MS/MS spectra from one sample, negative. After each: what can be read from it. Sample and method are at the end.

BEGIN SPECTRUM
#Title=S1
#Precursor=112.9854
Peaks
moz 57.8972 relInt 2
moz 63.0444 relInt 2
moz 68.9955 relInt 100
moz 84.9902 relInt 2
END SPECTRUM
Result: [M-H]- of C2HF3O2; best candidate, uncertain: Trifluoroacetic acid, O=C(O)C(F)(F)F. It comes off at 72 s. Energy setting: 35.
Fragment ions: 68.9955 CF3-
Candidates for C2HF3O2 [M-H]-, with the chance of each: Trifluoroacetic acid, O=C(O)C(F)(F)F 0.60; none of these 0.40

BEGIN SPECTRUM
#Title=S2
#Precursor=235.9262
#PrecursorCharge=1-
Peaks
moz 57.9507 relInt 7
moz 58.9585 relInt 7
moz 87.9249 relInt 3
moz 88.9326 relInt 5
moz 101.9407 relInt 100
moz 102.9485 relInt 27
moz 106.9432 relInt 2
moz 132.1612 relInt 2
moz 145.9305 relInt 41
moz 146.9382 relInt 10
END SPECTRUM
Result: Reads as inorganic or metal-containing ion. It comes off at 73 s. Energy setting: 35.

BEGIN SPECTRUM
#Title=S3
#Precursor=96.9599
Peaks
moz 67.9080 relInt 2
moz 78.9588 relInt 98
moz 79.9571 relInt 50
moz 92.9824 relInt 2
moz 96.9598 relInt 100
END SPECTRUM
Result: Reads as inorganic or metal-containing ion. It comes off at 73 s. Energy setting: 35.

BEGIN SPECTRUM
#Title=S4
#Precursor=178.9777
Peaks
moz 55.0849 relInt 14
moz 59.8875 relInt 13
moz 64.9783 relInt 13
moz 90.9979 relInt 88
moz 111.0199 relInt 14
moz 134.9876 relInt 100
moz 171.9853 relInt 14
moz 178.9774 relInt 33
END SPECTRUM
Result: Neutral losses: CO2 to 134.9876. It comes off at 73 s. Energy setting: 35.

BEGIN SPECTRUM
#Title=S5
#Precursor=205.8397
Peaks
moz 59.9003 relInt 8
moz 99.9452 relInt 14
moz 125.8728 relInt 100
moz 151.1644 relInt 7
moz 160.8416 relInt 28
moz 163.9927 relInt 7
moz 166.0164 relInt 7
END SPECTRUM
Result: Reads as inorganic or metal-containing ion. It comes off at 73 s. Energy setting: 35.

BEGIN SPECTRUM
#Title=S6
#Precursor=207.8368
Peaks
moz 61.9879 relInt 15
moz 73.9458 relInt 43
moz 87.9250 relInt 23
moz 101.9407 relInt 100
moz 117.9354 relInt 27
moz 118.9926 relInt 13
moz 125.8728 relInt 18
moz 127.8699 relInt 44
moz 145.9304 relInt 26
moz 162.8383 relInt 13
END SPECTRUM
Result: Reads as inorganic or metal-containing ion. The spectrum may be mixed. It comes off at 73 s. Energy setting: 35.

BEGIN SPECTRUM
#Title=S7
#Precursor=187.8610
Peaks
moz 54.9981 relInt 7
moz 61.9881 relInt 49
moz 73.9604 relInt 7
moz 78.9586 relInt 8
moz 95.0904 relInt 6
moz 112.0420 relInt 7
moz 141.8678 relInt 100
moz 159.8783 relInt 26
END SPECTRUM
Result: Reads as inorganic or metal-containing ion. This scan alone may not settle the call. It comes off at 74 s. Energy setting: 35.

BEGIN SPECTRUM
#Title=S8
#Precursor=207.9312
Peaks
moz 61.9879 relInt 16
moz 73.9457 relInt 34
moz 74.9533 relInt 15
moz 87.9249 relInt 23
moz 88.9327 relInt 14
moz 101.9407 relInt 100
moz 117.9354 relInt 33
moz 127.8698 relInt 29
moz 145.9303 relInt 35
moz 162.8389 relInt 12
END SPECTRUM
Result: Reads as inorganic or metal-containing ion. It comes off at 74 s. Energy setting: 35.

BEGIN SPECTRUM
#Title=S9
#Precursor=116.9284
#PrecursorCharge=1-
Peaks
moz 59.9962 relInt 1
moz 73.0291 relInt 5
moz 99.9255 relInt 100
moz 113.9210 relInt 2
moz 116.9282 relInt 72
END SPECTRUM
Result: Reads as inorganic or metal-containing ion. It comes off at 74 s. Energy setting: 35.

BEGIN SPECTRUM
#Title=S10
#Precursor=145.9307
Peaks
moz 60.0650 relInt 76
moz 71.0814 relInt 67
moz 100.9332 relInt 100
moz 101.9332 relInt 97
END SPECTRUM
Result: Reads as inorganic or metal-containing ion. This scan alone may not settle the call. It comes off at 75 s. Energy setting: 35.

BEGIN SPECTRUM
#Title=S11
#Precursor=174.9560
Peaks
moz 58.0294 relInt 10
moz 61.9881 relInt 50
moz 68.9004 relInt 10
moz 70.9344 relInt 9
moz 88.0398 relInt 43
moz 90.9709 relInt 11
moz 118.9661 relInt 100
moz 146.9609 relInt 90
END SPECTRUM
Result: Reads as inorganic or metal-containing ion. It comes off at 75 s. Energy setting: 35.

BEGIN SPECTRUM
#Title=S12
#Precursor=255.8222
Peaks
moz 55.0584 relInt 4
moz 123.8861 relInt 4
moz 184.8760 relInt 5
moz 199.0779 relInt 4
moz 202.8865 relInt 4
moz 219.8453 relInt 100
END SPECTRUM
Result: Reads as inorganic or metal-containing ion. It comes off at 75 s. Energy setting: 35.

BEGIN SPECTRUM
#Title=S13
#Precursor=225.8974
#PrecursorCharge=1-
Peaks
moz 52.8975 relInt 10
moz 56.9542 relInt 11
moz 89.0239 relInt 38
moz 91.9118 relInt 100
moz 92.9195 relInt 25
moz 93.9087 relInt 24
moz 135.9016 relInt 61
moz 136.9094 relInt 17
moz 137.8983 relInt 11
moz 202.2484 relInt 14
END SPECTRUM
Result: Reads as inorganic or metal-containing ion. It comes off at 75 s. Energy setting: 35.

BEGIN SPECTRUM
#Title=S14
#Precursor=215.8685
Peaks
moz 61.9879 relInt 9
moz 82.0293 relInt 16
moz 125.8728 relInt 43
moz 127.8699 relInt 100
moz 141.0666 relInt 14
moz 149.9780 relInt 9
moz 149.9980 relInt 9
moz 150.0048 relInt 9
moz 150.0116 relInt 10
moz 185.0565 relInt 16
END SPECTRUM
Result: Reads as inorganic or metal-containing ion. This scan alone may not settle the call. The spectrum may be mixed. It comes off at 76 s. Energy setting: 35.

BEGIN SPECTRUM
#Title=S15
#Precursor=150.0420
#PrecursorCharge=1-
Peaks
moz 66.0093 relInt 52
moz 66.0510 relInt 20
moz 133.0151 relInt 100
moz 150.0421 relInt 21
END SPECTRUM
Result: [M-H]- of C5H5N5O; a weak lead is guanine, Nc1nc(O)c2[nH]cnc2n1 or something close to it. It comes off at 76 s. Energy setting: 35.
Candidates for C5H5N5O [M-H]-, with the chance of each: guanine, Nc1nc(O)c2[nH]cnc2n1 0.48; 8-Oxo-adenine, Nc1ncnc2nc(O)[nH]c12 0.11; 6-amino-9H-purin-1-ium-1-olate, Nc1c2nc[nH]c2nc[n+]1[O-] 0.05; 6-amino-1,5-dihydropyrazolo[5,4-d]pyrimidin-4-one, Nc1nc2[nH]ncc2c(=O)[nH]1 0.03; none of these 0.33

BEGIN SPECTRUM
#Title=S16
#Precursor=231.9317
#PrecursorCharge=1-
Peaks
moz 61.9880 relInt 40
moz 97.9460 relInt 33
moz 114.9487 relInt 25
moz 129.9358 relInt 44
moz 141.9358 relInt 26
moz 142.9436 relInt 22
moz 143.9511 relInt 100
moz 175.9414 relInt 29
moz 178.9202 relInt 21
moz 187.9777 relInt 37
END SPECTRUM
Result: Reads as inorganic or metal-containing ion. It comes off at 77 s. Energy setting: 35.

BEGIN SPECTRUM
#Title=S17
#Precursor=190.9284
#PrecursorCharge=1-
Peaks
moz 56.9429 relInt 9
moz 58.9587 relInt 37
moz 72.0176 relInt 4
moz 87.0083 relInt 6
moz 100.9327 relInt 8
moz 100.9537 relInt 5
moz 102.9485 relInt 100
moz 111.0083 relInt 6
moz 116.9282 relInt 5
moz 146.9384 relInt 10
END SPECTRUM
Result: Reads as inorganic or metal-containing ion. It comes off at 77 s. Energy setting: 35.

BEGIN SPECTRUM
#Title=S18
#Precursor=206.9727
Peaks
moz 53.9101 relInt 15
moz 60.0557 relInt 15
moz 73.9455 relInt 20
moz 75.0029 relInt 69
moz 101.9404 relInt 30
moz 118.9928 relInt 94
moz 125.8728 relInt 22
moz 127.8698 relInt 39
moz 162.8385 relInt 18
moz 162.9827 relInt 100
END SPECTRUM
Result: Reads as inorganic or metal-containing ion. It comes off at 77 s. Energy setting: 35.

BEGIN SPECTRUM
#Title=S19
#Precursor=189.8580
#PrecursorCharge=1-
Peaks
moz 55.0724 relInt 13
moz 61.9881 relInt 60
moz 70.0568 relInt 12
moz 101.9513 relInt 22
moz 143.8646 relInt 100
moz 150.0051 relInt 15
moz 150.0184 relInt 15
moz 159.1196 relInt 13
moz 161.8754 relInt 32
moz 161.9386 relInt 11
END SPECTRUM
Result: Reads as inorganic or metal-containing ion. This scan alone may not settle the call. It comes off at 77 s. Energy setting: 35.

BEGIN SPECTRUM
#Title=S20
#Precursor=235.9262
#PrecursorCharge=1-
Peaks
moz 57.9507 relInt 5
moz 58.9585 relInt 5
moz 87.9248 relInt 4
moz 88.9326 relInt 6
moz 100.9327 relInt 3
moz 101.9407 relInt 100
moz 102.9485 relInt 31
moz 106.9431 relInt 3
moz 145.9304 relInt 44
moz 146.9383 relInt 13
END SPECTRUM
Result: Reads as inorganic or metal-containing ion. It comes off at 78 s. Energy setting: 35.

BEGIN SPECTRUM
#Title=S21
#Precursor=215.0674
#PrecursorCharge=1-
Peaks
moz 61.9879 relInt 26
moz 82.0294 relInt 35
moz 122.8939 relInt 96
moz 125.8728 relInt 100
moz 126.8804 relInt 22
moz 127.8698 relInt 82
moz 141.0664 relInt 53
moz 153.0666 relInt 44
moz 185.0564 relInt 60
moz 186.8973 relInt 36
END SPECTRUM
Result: Composition C8H11N2O5-; not identified further. Some main peaks are unassigned, so the spectrum may be mixed. It comes off at 79 s. Energy setting: 35.

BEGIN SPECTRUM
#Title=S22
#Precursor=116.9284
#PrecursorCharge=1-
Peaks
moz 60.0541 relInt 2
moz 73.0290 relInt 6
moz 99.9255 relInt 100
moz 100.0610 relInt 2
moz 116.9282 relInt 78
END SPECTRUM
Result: Reads as inorganic or metal-containing ion. It comes off at 79 s. Energy setting: 35.

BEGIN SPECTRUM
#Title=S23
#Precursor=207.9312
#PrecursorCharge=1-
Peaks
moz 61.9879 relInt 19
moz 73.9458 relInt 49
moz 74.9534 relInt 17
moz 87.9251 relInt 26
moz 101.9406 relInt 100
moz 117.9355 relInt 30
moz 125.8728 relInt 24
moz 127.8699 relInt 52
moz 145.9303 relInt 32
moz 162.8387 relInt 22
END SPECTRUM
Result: Reads as inorganic or metal-containing ion. It comes off at 80 s. Energy setting: 35.

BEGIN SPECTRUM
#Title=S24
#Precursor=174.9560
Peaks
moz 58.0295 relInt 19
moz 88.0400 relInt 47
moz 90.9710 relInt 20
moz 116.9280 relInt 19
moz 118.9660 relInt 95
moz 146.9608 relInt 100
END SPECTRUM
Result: Reads as inorganic or metal-containing ion. It comes off at 80 s. Energy setting: 35.

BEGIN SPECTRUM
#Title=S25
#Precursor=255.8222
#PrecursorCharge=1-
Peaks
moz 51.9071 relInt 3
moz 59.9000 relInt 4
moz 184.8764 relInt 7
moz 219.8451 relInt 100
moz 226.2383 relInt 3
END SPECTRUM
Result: Reads as inorganic or metal-containing ion. It comes off at 80 s. Energy setting: 35.

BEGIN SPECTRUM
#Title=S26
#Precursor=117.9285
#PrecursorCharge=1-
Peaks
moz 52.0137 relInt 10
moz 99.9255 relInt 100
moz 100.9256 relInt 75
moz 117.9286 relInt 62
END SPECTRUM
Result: Reads as inorganic or metal-containing ion. This scan alone may not settle the call. It comes off at 81 s. Energy setting: 35.

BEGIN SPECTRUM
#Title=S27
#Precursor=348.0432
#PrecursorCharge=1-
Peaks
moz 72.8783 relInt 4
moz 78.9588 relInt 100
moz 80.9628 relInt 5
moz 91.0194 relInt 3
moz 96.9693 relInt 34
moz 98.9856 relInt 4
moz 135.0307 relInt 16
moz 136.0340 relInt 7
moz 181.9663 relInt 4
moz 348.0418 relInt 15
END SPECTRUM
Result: Likely Inosine-5'-monophosphate, O=c1nc[nH]c2c1ncn2C1OC(COP(=O)(O)O)C(O)C1O (C10H13N4O8P, [M-H]-). Likely class: Purine nucleotides. What was isolated is the M+1 isotope of that ion. It comes off at 81 s. Energy setting: 35.

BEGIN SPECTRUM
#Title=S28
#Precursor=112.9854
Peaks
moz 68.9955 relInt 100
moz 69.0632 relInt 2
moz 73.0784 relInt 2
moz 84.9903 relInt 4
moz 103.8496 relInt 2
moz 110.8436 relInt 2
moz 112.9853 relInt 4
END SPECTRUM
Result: Likely Trifluoroacetic acid, O=C(O)C(F)(F)F (C2HF3O2, [M-H]-). This scan alone may not settle the call. It comes off at 82 s. Energy setting: 35.
Fragment ions: 112.9853 C2F3O2- (precursor); 84.9903 CF3O-; 68.9955 CF3-
Candidates for C2HF3O2 [M-H]-, with the chance of each: Trifluoroacetic acid, O=C(O)C(F)(F)F 0.76; none of these 0.24

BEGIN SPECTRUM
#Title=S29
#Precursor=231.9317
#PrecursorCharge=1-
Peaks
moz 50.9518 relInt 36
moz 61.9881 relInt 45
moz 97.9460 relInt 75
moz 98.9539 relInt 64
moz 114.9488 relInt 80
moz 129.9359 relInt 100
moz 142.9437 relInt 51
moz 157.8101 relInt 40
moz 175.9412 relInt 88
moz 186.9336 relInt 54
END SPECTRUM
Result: Reads as inorganic or metal-containing ion. It comes off at 82 s. Energy setting: 35.

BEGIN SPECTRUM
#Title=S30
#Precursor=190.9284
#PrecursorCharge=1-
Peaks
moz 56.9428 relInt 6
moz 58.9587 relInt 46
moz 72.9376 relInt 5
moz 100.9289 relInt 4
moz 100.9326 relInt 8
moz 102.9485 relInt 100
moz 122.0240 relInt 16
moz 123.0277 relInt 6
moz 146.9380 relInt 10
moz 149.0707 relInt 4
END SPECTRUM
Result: Reads as inorganic or metal-containing ion. It comes off at 82 s. Energy setting: 35.

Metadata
Species: Vibrio cholerae
Acquired on: Thermo Fusion Orbitrap
Study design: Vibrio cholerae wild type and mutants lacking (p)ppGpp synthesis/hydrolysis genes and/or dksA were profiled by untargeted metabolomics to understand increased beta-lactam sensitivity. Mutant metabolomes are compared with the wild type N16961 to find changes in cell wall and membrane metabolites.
Strain: N16961 background
Material: bacterial cells
Method: rp neg
Sample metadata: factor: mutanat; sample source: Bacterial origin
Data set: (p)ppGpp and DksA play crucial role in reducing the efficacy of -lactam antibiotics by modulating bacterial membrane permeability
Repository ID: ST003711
